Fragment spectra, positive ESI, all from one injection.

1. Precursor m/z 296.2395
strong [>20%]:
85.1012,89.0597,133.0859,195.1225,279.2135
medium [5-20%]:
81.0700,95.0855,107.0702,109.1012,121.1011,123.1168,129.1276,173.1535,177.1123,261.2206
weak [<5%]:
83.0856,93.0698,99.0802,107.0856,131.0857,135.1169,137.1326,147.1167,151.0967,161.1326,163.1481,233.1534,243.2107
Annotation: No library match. No confident formula. Precursor loses NH3 to 279.2135. Low-mass fragments fit 123.1168 C9H15+, 121.1011 C9H13+, 109.1012 C8H13+, 95.0855 C7H11+, 89.0597 C4H9O2+, 85.1012 C6H13+, 81.0700 C6H9+. Commonly read as 89.0597 (polyethylene glycol unit), though other structures fit. Retention time: 9.3 min.

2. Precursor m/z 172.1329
strong [>20%]:
109.1012 [C8H13+ (loss of CH5NO2)],148.9770
medium [5-20%]:
81.0700 [C6H9+ (loss of C3H9NO2)],95.0855 [C7H11+ (loss of C2H7NO2)],107.9502,119.0854 [C9H11+ (loss of 2 H2O + NH3)],125.9610,130.9663,137.0959 [C9H13O+ (loss of H2O + NH3)],155.1066 [C9H15O2+ (loss of NH3)]
weak [<5%]:
83.0857 [C6H11+ (loss of C3H7NO2)],85.0647,89.9398,91.0541,93.0698,102.0915,111.0803,130.0612,172.1329 [precursor]
Annotation: C9H18NO2+; most likely C9H14O2 as [M+NH4]+. No structure assigned. Estimated probability 0.81. Retention time: 9.6 min.

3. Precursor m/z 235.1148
strong [>20%]:
98.0964,161.0419 [C10H9S+ (loss of C4H10O)],175.0576 [C11H11S+ (loss of C3H8O)],189.0732 [C12H13S+ (loss of C2H6O)],208.1696,235.1150 [precursor]
medium [5-20%]:
83.0856 [C6H11+ (loss of C8H8OS)],147.0262 [C9H7S+ (loss of C5H12O)],149.0419 [C9H9S+ (loss of C5H10O)],185.1322 [C14H17+ (loss of H2OS)],217.1046 [C14H17S+ (loss of H2O)],217.1588
weak [<5%]:
81.0699,95.0854,105.0700,111.0803,119.0855,133.1010 [C10H13+ (loss of C4H6OS)],143.0854,157.1014 [C12H13+ (loss of C2H6OS)],161.0958,175.1478,176.0654,184.1245,189.1635,192.1143,199.1480,202.0809
Annotation: Best ion formula, uncertain: C14H19OS+. Estimated probability 0.57. Retention time: 10.0 min.

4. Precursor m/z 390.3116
strong [>20%]:
128.1433 [C8H18N+],129.1022 [C6H13N2O+],155.1543 [C9H19N2+],168.1020 [C9H14NO2+],236.1645 [C14H22NO2+ (loss of C9H18N2)],390.3115 [precursor]
medium [5-20%]:
86.0965 [C5H12N+],99.0917 [C5H11N2+],111.0804 [C7H11O+],136.0757 [C8H10NO+],171.1494 [C9H19N2O+],180.1019 [C10H14NO2+],347.3059 [C22H39N2O+ (loss of HNCO)]
weak [<5%]:
81.0701,87.0554 [C3H7N2O+],100.0758,100.1121,108.0807,126.0914 [C7H12NO+],130.1588,152.1071,156.1383,162.0913,163.0991,164.1073,208.1694 [C13H22NO+ (loss of C10H18N2O)],220.1696,261.1585
Annotation: Best ion formula, uncertain: C23H40N3O2+. Estimated probability 0.68. Retention time: 9.8 min.

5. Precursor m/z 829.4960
strong [>20%]:
159.0917 [C10H11N2+],239.1752 [C13H23N2O2+],272.1753 [C16H22N3O+],300.1694,829.4971 [precursor]
medium [5-20%]:
86.0964 [C5H12N+],120.0807 [C8H10N+],130.0650 [C9H8N+],139.1230 [C8H15N2+],140.1069 [C8H14NO+],173.1285 [C8H17N2O2+],186.1275 [C13H16N+],187.0866 [C11H11N2O+],201.1229 [C9H17N2O3+],203.1542 [C13H19N2+],213.1386 [C14H17N2+],231.1490 [C14H19N2O+],255.1484 [C16H19N2O+],267.1699 [C14H23N2O3+],286.1547 [C16H20N3O2+],387.2024,399.2390,453.2439,500.2864 [C26H38N5O5+],566.3343,581.3443,599.3557,811.4879 [C45H63N8O6+ (loss of H2O)]
Annotation: Best ion formula, uncertain: C45H65N8O7+. Estimated probability 0.67. Retention time: 9.7 min.

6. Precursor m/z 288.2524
strong [>20%]:
81.0701 [C6H9+],83.0855 [C6H11+],95.0855 [C7H11+ (loss of C9H23NO3)],97.1012 [C7H13+ (loss of C9H21NO3)],98.0964,105.0698 [C8H9+ (loss of C8H25NO3)],107.0855 [C8H11+ (loss of C8H23NO3)],109.1011 [C8H13+ (loss of C8H21NO3)],111.1167 [C8H15+ (loss of C8H19NO3)],113.0961 [C7H13O+ (loss of C9H21NO2)],119.0856 [C9H11+ (loss of C7H23NO3)],121.1009 [C9H13+ (loss of C7H21NO3)],123.1168 [C9H15+ (loss of C7H19NO3)],126.0914,127.1118 [C8H15O+ (loss of C8H19NO2)],133.1012 [C10H13+ (loss of C6H21NO3)],135.1167 [C10H15+ (loss of C6H19NO3)],137.0960 [C9H13O+ (loss of C7H21NO2)],137.1321 [C10H17+ (loss of C6H17NO3)],147.1169 [C11H15+ (loss of C5H19NO3)],151.1481 [C11H19+ (loss of C5H15NO3)],161.1326,217.1953 [C16H25+ (loss of H9NO3)],235.2059 [C16H27O+ (loss of 2 H2O + NH3)],252.2319 [C16H30NO+ (loss of 2 H2O)],270.2415 [C16H32NO2+ (loss of H2O)],271.2259 [C16H31O3+ (loss of NH3)]
medium [5-20%]:
149.1325 [C11H17+ (loss of C5H17NO3)]
Annotation: Best ion formula, uncertain: C16H34NO3+. A better scan would help confirm this. Estimated probability 0.86. Retention time: 9.4 min.

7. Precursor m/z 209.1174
strong [>20%]:
181.1223 [C11H17O2+ (loss of CO)],192.0966,209.1173 [precursor]
medium [5-20%]:
84.9598,93.0698 [C7H9+ (loss of C5H8O3)],105.0698 [C8H9+ (loss of C4H8O3)],107.0856 [C8H11+ (loss of C4H6O3)],121.0649 [C8H9O+ (loss of C4H8O2)],121.1012 [C9H13+ (loss of C3H4O3)],125.0597 [C7H9O2+ (loss of C5H8O)],131.0856 [C10H11+ (loss of C2H6O3)],133.1012 [C10H13+ (loss of C2H4O3)],145.1012 [C11H13+ (loss of CH2O2 + H2O)],149.0421,149.0960 [C10H13O+ (loss of C2H4O2)],153.1274 [C10H17O+ (loss of C2O2)],163.0577,163.1120 [C11H15O+ (loss of CH2O2)],191.1056 [C12H15O2+ (loss of H2O)]
weak [<5%]:
81.0700 [C6H9+ (loss of C6H8O3)],95.0855 [C7H11+ (loss of C5H6O3)],117.9592,135.0263,135.1171 [C10H15+ (loss of C2H2O3)],143.9968,150.0497,153.0369,191.1428
Annotation: C12H17O3+; most likely C12H16O3 as [M+H]+. No structure assigned. Estimated probability 0.72. Retention time: 9.6 min.

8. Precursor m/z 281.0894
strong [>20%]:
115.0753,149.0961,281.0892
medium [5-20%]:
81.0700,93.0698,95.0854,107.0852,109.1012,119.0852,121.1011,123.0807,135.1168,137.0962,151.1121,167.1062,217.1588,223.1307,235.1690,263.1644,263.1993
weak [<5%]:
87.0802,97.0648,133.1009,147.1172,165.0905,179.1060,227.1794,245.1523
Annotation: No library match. Candidate ion formulas, none certain: C9H18N2O6P+ 0.09. Low-mass fragments fit 133.1009 C10H13+, 123.0807 C8H11O+, 119.0852 C9H11+, 107.0852 C8H11+, 95.0854 C7H11+, 93.0698 C7H9+, 81.0700 C6H9+. Retention time: 9.7 min.

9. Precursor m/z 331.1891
strong [>20%]:
203.1065 [C13H15O2+ (loss of C7H12O2)],219.1744 [C15H23O+ (loss of C5H4O3)],331.1890 [precursor]
medium [5-20%]:
85.1013 [C6H13+],95.0855 [C7H11+],113.0346,113.0959 [C7H13O+],145.0647 [C10H9O+ (loss of C10H18O3)],171.0803 [C12H11O+ (loss of C8H16O3)],185.1172 [C10H17O3+ (loss of C10H10O)],215.1063 [C14H15O2+ (loss of C6H12O2)],227.1430 [C16H19O+ (loss of C4H8O3)],277.2156,285.1838 [C19H25O2+ (loss of CH2O2)],295.2258,313.1798 [C20H25O3+ (loss of H2O)]
weak [<5%]:
81.0700 [C6H9+],93.0698 [C7H9+],105.0700,107.0853 [C8H11+],119.0858,121.1013 [C9H13+],139.1113,147.1167 [C11H15+ (loss of C9H12O4)],165.1276,167.1069,189.1121,267.1731 [C19H23O+ (loss of CH2O2 + H2O)]
Annotation: Tentatively 15-Hydroxy-7-oxodehydroabietic acid, CC(C)(O)c1ccc2c(c1)C(=O)CC1C(C)(C(=O)O)CCCC21C (C20H26O4, [M+H]+). Estimated probability 0.50. Retention time: 9.6 min.
Structure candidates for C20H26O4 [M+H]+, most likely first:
  15-Hydroxy-7-oxodehydroabietic acid, CC(C)(O)c1ccc2c(c1)C(=O)CC1C(C)(C(=O)O)CCCC21C, p=50%
  CCc1c(C(=O)O)ccc2c1CCC1C(C)(C(=O)O)CCCC21C, p=3%
  none of these, p=47%

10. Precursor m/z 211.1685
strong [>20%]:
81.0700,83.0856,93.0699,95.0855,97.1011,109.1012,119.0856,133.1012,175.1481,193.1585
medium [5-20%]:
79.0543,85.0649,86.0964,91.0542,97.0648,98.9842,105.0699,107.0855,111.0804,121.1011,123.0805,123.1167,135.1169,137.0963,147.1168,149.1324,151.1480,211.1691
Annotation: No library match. No confident formula. Precursor loses H2O to 193.1585, 2 H2O to 175.1481, C2H4O2 to 151.1480. Low-mass fragments fit 151.1480 C11H19+, 149.1324 C11H17+, 135.1169 C10H15+, 123.1167 C9H15+, 121.1011 C9H13+, 109.1012 C8H13+, 107.0855 C8H11+, 97.1011 C7H13+, 95.0855 C7H11+, 93.0699 C7H9+, 83.0856 C6H11+, 81.0700 C6H9+, 79.0543 C6H7+. Retention time: 9.7 min.

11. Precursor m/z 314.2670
strong [>20%]:
81.0700 [C6H9+],93.0699 [C7H9+],95.0855 [C7H11+],107.0855 [C8H11+],109.1012 [C8H13+],121.1012 [C9H13+ (loss of C9H23NO3)],123.1169 [C9H15+ (loss of C9H21NO3)],135.1166 [C10H15+ (loss of C8H21NO3)],147.1167 [C11H15+ (loss of C7H21NO3)],161.1325 [C12H17+ (loss of C6H19NO3)],243.2105 [C18H27+ (loss of H9NO3)],261.2211 [C18H29O+ (loss of 2 H2O + NH3)],279.2311 [C18H31O2+ (loss of H2O + NH3)]
medium [5-20%]:
79.0543 [C6H7+],83.0856 [C6H11+],97.1013 [C7H13+],119.0853 [C9H11+ (loss of C9H25NO3)],127.0755 [C7H11O2+ (loss of C11H25NO)],133.1009 [C10H13+ (loss of C8H23NO3)],137.1326 [C10H17+ (loss of C8H19NO3)],139.1117 [C9H15O+ (loss of C9H21NO2)],145.1009 [C11H13+ (loss of C7H23NO3)],149.1326 [C11H17+ (loss of C7H19NO3)],159.1167 [C12H15+ (loss of C6H21NO3)],163.1480 [C12H19+ (loss of C6H17NO3)],173.1328,254.2842,278.2471 [C18H32NO+ (loss of 2 H2O)]
Annotation: C18H36NO3+; most likely C18H32O3 as [M+NH4]+. No structure assigned. Estimated probability 0.96. Retention time: 9.9 min.

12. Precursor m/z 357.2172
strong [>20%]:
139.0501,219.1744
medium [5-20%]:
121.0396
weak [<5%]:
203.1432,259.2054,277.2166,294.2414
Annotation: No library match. Candidate ion formulas, none certain: C21H29N2O3+ 0.82. Top candidate: [M+H]+ of C21H28N2O3. If C21H29N2O3+: fragments: 219.1744 C15H23O+, 203.1432 C14H19O+, 139.0501 C6H7N2O2+, 121.0396 C6H5N2O+. Retention time: 10.0 min.

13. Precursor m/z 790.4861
strong [>20%]:
86.0965 [C5H12N+],120.0809 [C8H10N+],140.1067 [C8H14NO+],173.1284 [C8H17N2O2+],201.1229 [C9H17N2O3+],203.1549 [C13H19N2+],219.1497 [C13H19N2O+],233.1649 [C14H21N2O+],239.1748 [C13H23N2O2+],247.1446 [C14H19N2O2+],261.1596 [C15H21N2O2+],267.1698 [C14H23N2O3+],287.2107 [C18H27N2O+],315.2060 [C19H27N2O2+],348.1936,414.2359 [C18H32N5O6+],790.4871 [precursor]
medium [5-20%]:
84.0809 [C5H10N+],139.1229 [C8H15N2+],157.1331 [C8H17N2O+],184.0735,185.1646 [C10H21N2O+],231.1489 [C14H19N2O+],315.1695 [C18H23N2O3+],330.1798,542.3290,560.3372,772.4771 [C43H62N7O6+ (loss of H2O)]
Annotation: Best ion formula, uncertain: C43H64N7O7+. Likely class: Carboxylic acids and derivatives. Estimated probability 0.57. Retention time: 9.8 min.

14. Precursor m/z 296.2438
strong [>20%]:
81.0700 [C6H9+],85.1013 [C6H13+],89.0597 [C4H9O2+],95.0854 [C7H11+],109.1012 [C8H13+ (loss of C6H21NO5)],133.0858 [C6H13O3+ (loss of C8H21NO2)],195.1225 [C8H19O5+ (loss of C6H15N)],261.2209,279.2160 [C14H31O5+ (loss of NH3)],279.2325
medium [5-20%]:
83.0857 [C6H11+],85.0649 [C5H9O+],93.0698 [C7H9+],99.0804 [C6H11O+ (loss of C8H23NO4)],107.0855 [C8H11+ (loss of C6H23NO5)],119.0855 [C9H11+ (loss of C5H23NO5)],121.1011 [C9H13+ (loss of C5H21NO5)],123.1167 [C9H15+ (loss of C5H19NO5)],131.0854 [C10H11+ (loss of C4H23NO5)],135.1163 [C10H15+ (loss of C4H19NO5)],147.1170 [C11H15+ (loss of C3H19NO5)],149.1324 [C11H17+ (loss of C3H17NO5)],161.1324 [C12H17+ (loss of C2H17NO5)],163.1478 [C12H19+ (loss of C2H15NO5)],173.1329,173.1536,177.1122,243.2105
Annotation: Best ion formula, uncertain: C14H34NO5+. Another ion of the same compound would help confirm this. Estimated probability 0.72. Retention time: 9.4 min.

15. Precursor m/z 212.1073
strong [>20%]:
91.0542 [C7H7+ (loss of C7H7NO)],170.0964 [C12H12N+ (loss of C2H2O)],212.1071 [precursor]
medium [5-20%]:
105.0335 [C7H5O+ (loss of C7H9N)],166.1227
weak [<5%]:
92.0495,95.0856,97.1010,109.1012,118.0650,124.0756,134.0602,149.1327,195.1375
Annotation: Tentatively N-Benzylbenzamide, O=C(NCc1ccccc1)c1ccccc1 (C14H13NO, [M+H]+). Estimated probability 0.65. Retention time: 9.6 min.
Structure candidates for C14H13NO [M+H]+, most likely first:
  N-Benzylbenzamide, O=C(NCc1ccccc1)c1ccccc1, p=65%
  none of these, p=35%
